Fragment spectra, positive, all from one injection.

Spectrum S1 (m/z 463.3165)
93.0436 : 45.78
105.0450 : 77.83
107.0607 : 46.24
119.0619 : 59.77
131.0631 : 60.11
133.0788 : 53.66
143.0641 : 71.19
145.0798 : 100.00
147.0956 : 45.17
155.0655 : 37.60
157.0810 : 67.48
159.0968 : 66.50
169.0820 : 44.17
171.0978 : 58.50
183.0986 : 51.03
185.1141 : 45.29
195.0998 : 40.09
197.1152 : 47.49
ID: Low-mass fragments fit 107.0607 C6H7N2+, 105.0450 C6H5N2+. It comes off at 4.8 min.

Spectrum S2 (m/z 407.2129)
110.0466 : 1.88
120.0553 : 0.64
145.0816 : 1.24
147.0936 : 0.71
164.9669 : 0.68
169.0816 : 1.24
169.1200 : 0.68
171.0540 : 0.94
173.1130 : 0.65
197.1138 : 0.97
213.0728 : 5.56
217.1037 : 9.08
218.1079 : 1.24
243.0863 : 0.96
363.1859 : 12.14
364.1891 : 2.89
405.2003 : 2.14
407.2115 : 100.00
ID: Low-mass fragments fit 120.0553 C6H6N3+. It comes off at 5.1 min.

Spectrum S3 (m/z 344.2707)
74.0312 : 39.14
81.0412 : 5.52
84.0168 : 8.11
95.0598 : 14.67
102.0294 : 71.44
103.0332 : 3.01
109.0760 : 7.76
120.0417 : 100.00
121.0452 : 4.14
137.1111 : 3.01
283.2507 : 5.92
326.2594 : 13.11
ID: Mass differences fit H2O to 326.2594. Low-mass fragments fit 109.0760 C6H9N2+. It comes off at 5.2 min.

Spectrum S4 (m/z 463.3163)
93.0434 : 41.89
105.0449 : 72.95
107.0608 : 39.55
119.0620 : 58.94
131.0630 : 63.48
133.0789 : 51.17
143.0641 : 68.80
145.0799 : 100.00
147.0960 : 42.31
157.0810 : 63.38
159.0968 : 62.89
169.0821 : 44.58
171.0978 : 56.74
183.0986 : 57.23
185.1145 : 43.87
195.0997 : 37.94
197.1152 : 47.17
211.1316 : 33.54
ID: Low-mass fragments fit 107.0608 C6H7N2+, 105.0449 C6H5N2+. It comes off at 4.8 min.

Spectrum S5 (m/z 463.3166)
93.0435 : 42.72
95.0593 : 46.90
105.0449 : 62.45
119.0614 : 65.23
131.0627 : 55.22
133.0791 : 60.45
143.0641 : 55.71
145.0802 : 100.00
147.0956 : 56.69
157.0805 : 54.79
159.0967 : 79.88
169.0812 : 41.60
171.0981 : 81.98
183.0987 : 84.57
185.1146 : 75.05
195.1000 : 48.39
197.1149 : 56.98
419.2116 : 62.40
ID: Low-mass fragments fit 105.0449 C6H5N2+. It comes off at 4.7 min.

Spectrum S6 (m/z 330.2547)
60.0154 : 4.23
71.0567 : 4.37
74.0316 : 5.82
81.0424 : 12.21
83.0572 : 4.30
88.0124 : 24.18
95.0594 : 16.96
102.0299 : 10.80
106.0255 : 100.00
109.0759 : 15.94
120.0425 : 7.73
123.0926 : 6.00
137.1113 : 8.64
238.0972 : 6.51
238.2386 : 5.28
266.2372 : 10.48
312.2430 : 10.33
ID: Mass differences fit H2O to 312.2430, CH2O2 + H2O to 266.2372. Low-mass fragments fit 109.0759 C6H9N2+. It comes off at 5.1 min.

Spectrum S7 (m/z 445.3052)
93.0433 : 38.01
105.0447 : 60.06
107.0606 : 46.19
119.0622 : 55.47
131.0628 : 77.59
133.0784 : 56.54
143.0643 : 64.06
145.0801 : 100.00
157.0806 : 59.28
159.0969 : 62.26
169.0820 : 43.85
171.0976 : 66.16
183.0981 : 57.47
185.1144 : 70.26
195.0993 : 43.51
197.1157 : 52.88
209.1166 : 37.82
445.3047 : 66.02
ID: Low-mass fragments fit 107.0606 C6H7N2+, 105.0447 C6H5N2+. It comes off at 4.7 min.

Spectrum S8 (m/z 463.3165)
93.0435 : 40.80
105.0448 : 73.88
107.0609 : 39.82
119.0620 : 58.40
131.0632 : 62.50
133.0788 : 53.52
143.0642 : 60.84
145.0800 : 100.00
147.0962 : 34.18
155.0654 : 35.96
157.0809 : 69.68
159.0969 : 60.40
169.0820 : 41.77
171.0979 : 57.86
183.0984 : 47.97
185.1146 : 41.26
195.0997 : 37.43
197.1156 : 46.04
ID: Low-mass fragments fit 107.0609 C6H7N2+, 105.0448 C6H5N2+. It comes off at 4.8 min.

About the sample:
Species: Bacillus sp.
Instrument: impact HD
Setting: human skin isolate
Material: culture extract of skin isolate
Extract: SPE HLB, 100% MeOH elution
Medium: TSB
Dataset: Human Skin Microbiome Isolates
Keywords: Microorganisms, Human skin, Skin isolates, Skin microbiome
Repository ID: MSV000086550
